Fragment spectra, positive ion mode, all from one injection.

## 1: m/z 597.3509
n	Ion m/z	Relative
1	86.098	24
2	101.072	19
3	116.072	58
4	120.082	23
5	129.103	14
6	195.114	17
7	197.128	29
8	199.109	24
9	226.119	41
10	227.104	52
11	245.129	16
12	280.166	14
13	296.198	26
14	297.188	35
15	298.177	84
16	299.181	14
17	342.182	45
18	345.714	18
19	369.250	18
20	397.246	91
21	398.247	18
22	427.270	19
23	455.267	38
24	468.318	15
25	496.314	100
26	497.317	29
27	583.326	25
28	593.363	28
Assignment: Small ions: 129.103 C6H13N2O+, 120.082 C8H10N+, 116.072 C5H10NO2+, 101.072 C4H9N2O+. Formula: undetermined. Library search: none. Observed at 283 s.

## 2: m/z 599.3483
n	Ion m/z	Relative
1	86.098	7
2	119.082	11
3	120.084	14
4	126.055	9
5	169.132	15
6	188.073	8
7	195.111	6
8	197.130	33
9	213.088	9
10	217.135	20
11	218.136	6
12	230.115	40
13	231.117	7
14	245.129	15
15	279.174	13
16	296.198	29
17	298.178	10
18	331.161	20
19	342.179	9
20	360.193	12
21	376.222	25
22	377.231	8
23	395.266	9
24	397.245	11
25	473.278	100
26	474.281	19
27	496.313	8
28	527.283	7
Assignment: Small ions: 119.082 C4H11N2O2+, 86.098 C5H12N+. Formula: undetermined. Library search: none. Observed at 289 s.

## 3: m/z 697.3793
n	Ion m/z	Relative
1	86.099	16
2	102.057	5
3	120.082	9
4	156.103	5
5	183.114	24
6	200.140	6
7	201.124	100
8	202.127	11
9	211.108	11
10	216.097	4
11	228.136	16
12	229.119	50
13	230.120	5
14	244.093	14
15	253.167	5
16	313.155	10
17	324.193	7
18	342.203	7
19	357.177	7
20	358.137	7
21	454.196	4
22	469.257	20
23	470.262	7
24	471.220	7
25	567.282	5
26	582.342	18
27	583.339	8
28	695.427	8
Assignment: Small ions: 156.103 C8H14NO2+, 120.082 C8H10N+. Formula: undetermined. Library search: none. Observed at 290 s.

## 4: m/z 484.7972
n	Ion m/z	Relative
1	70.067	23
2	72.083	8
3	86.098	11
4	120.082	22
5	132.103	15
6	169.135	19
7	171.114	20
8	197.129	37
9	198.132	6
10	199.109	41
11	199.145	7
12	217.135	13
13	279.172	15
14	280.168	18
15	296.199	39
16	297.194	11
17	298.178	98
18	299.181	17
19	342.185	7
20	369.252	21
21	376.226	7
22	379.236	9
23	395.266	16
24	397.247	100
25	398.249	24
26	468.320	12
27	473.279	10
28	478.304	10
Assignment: Small ions: 169.135 C9H17N2O+, 132.103 C6H14NO2+, 120.082 C8H10N+. Formula: undetermined. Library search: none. Observed at 292 s.

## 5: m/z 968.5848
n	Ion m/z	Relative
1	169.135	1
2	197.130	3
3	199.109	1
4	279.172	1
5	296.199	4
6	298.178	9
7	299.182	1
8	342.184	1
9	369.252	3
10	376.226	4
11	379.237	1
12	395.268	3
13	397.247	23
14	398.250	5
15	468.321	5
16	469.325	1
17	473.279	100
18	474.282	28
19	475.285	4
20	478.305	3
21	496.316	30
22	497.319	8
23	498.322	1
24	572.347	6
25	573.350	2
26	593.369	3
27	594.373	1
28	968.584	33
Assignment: [M+H]+ of C49H77N9O11; a weak lead is CC(C)CC(NC(=O)C(Cc1ccccc1)NC(=O)C1CCCN1C(=O)C1CCCN1C(=O)C(NC(=O)C(NC(=O)C(NC(=O)C1CCCN1C(=O)C(N)C(C)O)C(C)C)C(C)C)C(C)C)C(=O)O or something close to it. Likely class: Polypeptides. Estimated probability 0.51. Observed at 292 s.
Structure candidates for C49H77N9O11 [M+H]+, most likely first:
  CC(C)CC(NC(=O)C(Cc1ccccc1)NC(=O)C1CCCN1C(=O)C1CCCN1C(=O)C(NC(=O)C(NC(=O)C(NC(=O)C1CCCN1C(=O)C(N)C(C)O)C(C)C)C(C)C)C(C)C)C(=O)O 38%
  not listed 62%

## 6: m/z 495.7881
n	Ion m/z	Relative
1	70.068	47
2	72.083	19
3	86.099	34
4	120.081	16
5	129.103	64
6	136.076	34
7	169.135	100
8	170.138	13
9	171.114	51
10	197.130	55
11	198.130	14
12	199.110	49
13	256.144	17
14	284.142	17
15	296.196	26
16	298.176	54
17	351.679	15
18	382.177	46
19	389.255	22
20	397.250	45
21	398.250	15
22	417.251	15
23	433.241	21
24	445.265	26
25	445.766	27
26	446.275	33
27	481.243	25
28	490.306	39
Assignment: Small ions: 136.076 C8H10NO+, 120.081 C8H10N+. Formula: undetermined. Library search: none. Observed at 292 s.

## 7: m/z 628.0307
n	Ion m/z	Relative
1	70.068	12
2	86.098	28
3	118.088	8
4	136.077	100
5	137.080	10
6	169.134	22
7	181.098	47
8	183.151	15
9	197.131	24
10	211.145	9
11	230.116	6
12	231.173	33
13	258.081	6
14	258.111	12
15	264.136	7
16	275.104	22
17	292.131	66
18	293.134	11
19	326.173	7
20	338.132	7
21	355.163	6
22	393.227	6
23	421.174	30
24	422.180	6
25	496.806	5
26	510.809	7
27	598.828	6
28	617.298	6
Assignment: Small ions: 169.134 C9H17N2O+, 136.077 C8H10NO+. Formula: undetermined. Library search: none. Observed at 294 s.

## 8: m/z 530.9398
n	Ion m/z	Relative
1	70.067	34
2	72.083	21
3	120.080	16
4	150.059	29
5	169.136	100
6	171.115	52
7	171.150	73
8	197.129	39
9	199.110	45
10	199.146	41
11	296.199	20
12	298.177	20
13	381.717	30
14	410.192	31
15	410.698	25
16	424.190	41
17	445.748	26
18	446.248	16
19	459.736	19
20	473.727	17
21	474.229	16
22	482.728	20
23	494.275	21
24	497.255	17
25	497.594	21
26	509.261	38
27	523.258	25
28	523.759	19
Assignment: Small ions: 171.150 C9H19N2O+, 120.080 C8H10N+. Formula: undetermined. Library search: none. Observed at 297 s.

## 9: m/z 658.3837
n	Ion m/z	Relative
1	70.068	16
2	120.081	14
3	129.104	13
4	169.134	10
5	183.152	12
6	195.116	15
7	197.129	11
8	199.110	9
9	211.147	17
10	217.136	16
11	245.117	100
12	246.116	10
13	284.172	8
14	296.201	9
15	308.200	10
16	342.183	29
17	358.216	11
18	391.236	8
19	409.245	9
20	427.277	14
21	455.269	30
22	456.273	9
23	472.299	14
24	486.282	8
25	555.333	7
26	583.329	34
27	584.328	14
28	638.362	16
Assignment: Small ions: 169.134 C9H17N2O+, 120.081 C8H10N+. Formula: undetermined. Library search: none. Observed at 300 s.

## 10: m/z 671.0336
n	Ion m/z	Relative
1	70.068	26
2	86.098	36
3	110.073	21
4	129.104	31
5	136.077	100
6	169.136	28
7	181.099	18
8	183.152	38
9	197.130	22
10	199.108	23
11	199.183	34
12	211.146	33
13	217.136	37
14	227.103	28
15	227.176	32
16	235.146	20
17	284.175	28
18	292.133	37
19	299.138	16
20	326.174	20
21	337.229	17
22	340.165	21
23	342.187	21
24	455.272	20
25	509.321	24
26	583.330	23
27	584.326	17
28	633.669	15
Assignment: Small ions: 136.077 C8H10NO+. Formula: undetermined. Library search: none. Observed at 300 s.

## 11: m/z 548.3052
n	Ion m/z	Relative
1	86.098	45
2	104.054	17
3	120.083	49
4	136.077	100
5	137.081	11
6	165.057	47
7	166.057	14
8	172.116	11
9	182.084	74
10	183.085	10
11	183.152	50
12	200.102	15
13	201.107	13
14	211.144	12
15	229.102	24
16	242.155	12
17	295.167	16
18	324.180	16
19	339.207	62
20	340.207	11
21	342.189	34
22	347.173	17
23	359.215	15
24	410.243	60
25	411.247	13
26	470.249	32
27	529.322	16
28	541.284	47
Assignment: Formula: undetermined. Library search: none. Observed at 301 s.

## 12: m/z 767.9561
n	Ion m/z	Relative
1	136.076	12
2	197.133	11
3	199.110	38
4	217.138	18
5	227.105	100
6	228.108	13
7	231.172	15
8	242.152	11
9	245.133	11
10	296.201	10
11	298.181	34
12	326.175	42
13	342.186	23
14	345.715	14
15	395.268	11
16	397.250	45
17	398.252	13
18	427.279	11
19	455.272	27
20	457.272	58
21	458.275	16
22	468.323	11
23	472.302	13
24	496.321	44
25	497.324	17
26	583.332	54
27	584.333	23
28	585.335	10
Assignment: Formula: undetermined. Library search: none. Observed at 303 s.

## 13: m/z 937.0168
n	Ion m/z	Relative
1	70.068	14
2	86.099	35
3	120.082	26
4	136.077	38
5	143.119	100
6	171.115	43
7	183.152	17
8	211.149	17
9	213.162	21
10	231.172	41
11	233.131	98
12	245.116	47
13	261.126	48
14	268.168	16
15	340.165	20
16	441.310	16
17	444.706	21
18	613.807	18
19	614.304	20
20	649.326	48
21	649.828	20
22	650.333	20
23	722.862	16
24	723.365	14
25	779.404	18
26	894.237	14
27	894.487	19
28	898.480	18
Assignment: Small ions: 143.119 C7H15N2O+, 136.077 C8H10NO+, 120.082 C8H10N+. Formula: undetermined. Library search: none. Observed at 320 s.

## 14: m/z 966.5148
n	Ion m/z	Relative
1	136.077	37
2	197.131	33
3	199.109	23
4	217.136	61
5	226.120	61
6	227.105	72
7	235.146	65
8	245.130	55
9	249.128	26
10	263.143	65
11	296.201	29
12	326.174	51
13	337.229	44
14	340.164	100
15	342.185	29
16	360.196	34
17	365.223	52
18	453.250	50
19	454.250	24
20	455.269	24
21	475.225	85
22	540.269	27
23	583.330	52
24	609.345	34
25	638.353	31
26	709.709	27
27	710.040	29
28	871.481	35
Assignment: Small ions: 136.077 C8H10NO+. Formula: undetermined. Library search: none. Observed at 325 s.

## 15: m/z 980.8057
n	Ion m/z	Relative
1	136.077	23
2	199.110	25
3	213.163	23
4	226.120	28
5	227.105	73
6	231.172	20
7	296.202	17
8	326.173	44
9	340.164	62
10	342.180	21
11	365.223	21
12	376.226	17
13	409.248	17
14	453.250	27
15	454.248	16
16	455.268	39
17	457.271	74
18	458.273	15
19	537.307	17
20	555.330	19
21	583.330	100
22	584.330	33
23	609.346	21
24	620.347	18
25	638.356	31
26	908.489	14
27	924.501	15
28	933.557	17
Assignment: Small ions: 136.077 C8H10NO+. Formula: undetermined. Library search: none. Observed at 332 s.

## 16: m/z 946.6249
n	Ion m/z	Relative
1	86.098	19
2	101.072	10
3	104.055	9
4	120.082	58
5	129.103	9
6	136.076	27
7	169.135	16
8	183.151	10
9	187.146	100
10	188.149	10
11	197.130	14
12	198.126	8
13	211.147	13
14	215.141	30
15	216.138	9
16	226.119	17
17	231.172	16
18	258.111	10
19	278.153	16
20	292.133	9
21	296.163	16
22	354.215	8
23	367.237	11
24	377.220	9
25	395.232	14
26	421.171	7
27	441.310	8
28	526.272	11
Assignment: Small ions: 169.135 C9H17N2O+, 129.103 C6H13N2O+, 120.082 C8H10N+, 101.072 C4H9N2O+. Formula: undetermined. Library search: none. Observed at 336 s.

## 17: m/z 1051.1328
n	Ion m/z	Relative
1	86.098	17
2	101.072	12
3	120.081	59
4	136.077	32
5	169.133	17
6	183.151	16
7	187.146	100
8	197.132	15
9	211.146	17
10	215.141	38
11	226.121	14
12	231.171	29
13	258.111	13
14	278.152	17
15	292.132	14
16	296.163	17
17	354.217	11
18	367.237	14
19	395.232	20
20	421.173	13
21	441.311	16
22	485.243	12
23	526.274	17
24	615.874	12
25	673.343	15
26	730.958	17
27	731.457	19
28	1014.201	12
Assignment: Small ions: 136.077 C8H10NO+, 120.081 C8H10N+, 101.072 C4H9N2O+. Formula: undetermined. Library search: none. Observed at 338 s.

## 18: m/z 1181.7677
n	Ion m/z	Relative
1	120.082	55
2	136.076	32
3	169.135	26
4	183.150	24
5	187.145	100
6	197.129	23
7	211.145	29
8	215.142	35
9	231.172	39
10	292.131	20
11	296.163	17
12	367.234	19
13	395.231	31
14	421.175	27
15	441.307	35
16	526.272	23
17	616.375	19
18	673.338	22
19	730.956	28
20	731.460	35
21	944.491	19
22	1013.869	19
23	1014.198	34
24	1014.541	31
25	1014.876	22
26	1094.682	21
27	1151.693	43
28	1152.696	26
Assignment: Small ions: 169.135 C9H17N2O+. Formula: undetermined. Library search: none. Observed at 339 s.

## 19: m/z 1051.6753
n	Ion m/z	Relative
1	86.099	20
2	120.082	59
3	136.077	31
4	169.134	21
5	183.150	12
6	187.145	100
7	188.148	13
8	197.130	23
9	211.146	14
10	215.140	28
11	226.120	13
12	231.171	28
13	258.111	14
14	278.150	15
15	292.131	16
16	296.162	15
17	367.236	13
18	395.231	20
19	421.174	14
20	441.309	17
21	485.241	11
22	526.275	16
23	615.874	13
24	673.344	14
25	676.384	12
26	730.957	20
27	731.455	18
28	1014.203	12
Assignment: Small ions: 136.077 C8H10NO+, 120.082 C8H10N+. Formula: undetermined. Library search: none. Observed at 339 s.

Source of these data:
Source given for the study: food metagenome
Instrument: maXis
Preparation in this study: Standard ethanol extraction of food; C18 reversed-phase UHPLC; Bruker maXis Impact qTOF, positive polarity LC-MS/MS.
Method: C18 UHPLC, positive mode, maXis Impact
Extract: ethanol
Project: GFOP - Food - plate25 complex mixed
